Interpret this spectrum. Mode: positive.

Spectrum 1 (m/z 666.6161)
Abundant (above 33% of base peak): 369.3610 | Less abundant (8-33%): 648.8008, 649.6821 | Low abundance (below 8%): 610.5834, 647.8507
Tentative composition C45H80NO2+. Class: Steroids and steroid derivatives. This scan alone may not settle the call. RT 4326 s.

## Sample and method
Organism or sample type: Homo sapiens
Instrument: LTQ Orbitrap Velos
This injection: material: primary lung fibroblasts; time: 0 h; treatment: mock infection (control); method: lipidomics LC-MS/MS, HSST3 column, positive mode
Study: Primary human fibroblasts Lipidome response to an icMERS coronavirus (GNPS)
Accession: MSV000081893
